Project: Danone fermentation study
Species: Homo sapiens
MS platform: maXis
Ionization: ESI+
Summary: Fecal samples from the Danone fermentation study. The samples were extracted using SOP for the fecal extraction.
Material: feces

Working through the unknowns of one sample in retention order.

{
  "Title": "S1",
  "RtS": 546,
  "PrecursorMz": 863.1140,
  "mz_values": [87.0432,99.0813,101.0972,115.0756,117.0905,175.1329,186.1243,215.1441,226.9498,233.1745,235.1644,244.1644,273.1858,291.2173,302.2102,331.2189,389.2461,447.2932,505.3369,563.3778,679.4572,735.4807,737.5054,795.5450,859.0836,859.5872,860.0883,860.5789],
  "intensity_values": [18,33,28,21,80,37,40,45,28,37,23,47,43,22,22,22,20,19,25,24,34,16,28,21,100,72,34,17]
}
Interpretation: By mass alone: 115.0756 C6H11O2+, 87.0432 C4H7O2+.

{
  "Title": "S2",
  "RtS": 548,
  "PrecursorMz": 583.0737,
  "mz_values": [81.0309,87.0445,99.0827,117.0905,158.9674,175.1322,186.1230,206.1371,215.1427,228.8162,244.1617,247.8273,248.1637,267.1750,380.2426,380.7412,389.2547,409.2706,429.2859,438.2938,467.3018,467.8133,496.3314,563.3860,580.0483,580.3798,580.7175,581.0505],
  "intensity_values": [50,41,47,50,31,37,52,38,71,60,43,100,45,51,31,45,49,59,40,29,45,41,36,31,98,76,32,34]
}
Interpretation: By mass alone: 87.0445 C4H7O2+.

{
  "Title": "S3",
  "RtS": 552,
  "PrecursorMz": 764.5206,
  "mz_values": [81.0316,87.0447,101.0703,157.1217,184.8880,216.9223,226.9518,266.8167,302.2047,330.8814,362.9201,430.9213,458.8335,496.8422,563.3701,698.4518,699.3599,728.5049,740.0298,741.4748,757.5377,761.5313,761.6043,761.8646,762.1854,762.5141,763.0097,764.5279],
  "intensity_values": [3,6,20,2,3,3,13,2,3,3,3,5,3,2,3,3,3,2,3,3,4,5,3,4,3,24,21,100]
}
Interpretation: By mass alone: 101.0703 C4H9N2O+, 87.0447 C4H7O2+.

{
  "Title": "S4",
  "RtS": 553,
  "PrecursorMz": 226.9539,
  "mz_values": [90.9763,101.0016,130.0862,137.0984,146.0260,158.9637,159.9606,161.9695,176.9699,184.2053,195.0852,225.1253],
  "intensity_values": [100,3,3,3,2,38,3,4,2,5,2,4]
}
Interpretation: Reads as salt cluster ion (C3HO4F3Na3+). Confidence 0.97.

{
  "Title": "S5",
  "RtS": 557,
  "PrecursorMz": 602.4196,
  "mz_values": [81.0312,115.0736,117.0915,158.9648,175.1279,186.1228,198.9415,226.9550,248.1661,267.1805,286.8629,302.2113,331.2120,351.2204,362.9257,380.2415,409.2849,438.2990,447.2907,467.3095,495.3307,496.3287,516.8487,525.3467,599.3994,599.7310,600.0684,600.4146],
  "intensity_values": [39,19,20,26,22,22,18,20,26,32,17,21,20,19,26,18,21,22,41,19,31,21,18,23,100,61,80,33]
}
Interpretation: By mass alone: 117.0915 C6H13O2+.

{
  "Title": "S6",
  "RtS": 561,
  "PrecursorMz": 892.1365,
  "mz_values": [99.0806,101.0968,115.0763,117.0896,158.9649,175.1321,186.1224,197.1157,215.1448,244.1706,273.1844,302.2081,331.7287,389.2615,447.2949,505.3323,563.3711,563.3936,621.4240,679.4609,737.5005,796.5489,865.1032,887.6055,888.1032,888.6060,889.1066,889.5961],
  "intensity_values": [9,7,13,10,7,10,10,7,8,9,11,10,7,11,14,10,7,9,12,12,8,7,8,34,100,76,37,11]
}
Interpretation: By mass alone: 101.0968 C6H13O+, 99.0806 C6H11O+.

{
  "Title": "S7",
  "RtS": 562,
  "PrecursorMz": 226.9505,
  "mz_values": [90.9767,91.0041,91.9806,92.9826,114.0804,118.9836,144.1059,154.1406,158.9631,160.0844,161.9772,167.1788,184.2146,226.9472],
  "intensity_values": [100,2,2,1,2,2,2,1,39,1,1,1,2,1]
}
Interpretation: Reads as salt cluster ion (C3HO4F3Na3+). This scan alone may not settle the call. Confidence 0.95.

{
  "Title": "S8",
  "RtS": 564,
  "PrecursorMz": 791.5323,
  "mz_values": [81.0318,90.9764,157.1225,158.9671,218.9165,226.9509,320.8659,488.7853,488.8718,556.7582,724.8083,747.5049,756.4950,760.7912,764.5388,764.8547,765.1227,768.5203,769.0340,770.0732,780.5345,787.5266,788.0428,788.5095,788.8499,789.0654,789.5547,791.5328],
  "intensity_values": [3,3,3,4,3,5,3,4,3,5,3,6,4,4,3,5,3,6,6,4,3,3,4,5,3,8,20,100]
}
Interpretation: Precursor loses H2O + NH3 to 756.4950. By mass alone: 157.1225 C9H17O2+.

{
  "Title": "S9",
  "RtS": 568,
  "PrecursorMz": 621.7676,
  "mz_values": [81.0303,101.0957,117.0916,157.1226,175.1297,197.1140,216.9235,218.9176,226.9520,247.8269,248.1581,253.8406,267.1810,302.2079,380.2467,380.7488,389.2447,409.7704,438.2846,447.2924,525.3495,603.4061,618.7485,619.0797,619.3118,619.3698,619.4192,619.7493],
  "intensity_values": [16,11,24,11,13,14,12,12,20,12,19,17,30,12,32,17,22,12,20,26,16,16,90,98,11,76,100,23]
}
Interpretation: By mass alone: 157.1226 C9H17O2+, 117.0916 C6H13O2+.

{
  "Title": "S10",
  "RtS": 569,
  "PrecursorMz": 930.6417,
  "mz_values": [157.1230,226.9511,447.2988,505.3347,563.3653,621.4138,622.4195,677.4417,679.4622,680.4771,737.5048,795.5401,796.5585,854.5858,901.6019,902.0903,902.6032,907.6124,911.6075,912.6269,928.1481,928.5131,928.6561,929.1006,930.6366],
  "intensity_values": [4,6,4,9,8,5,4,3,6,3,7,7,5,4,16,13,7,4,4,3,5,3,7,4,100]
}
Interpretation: Precursor loses H2O to 912.6269. By mass alone: 157.1230 C9H17O2+.

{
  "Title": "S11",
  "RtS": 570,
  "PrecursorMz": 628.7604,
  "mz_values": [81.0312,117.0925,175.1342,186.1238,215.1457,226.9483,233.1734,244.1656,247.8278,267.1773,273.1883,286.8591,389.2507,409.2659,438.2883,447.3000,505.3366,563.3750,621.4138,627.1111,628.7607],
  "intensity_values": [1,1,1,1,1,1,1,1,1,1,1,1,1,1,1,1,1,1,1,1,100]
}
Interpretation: Likely inorganic or metal-containing ion. This scan alone may not settle the call. Confidence 0.78.

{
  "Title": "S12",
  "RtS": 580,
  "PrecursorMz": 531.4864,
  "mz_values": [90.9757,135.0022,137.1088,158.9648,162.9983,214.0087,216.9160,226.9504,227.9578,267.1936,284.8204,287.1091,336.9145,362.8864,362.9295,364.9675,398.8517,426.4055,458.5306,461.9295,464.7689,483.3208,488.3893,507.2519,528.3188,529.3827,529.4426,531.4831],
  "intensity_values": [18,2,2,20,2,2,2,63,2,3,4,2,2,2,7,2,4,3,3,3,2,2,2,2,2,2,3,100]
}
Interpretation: Ion formula C32H64N2NaO2+; adduct and structure open. This ion alone may not settle the call.

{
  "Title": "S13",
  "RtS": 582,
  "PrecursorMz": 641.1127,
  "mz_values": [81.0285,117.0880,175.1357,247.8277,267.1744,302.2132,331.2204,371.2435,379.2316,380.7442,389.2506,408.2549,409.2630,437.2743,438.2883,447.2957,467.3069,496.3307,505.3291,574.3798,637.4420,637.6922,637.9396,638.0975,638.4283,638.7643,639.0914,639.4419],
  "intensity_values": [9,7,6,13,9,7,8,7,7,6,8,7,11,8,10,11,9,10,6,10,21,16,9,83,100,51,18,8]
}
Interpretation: Best ion formula, uncertain: C30H25O16+. This scan alone may not settle the call. Much of the strong signal is not assigned to this ion.

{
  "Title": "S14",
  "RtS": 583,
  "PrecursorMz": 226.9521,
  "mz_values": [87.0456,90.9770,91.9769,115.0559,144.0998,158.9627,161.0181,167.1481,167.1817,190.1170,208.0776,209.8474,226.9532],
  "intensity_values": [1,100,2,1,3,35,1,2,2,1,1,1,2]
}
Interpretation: Reads as salt cluster ion (C3HO4F3Na3+). Confidence 0.97.

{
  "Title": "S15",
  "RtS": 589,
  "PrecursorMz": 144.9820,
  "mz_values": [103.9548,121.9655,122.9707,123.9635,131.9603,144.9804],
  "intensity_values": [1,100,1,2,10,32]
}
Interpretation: Likely inorganic or metal-containing ion. Confidence 0.80.

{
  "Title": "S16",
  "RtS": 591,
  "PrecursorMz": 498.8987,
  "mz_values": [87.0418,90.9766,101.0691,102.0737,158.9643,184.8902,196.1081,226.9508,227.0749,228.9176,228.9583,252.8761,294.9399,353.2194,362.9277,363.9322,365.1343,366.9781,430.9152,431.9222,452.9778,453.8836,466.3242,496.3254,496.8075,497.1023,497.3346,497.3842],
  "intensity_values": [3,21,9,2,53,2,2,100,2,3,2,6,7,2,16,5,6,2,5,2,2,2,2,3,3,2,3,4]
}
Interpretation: Likely inorganic or metal-containing ion. Confidence 0.80.

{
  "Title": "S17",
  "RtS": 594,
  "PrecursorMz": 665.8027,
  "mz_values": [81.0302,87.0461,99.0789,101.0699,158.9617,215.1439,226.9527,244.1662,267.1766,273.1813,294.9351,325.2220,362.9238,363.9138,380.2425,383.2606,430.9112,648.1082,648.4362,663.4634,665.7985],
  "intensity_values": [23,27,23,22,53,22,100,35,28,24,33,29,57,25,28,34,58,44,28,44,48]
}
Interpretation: Likely inorganic or metal-containing ion. This scan alone may not settle the call. Confidence 0.78.

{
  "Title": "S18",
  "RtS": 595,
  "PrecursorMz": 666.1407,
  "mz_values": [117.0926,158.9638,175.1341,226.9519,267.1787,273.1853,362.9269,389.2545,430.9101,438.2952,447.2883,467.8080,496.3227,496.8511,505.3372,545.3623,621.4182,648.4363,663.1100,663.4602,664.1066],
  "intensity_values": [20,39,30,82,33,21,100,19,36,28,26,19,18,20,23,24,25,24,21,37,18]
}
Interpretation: Likely inorganic or metal-containing ion. This scan alone may not settle the call. Confidence 0.78.

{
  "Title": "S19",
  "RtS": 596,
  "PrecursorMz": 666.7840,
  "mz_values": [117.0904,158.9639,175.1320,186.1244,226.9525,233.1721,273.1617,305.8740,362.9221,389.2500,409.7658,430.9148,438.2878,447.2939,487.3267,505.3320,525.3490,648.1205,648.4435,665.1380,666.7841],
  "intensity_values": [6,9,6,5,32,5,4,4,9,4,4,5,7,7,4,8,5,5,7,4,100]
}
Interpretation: Likely inorganic or metal-containing ion. This scan alone may not settle the call. Confidence 0.78.
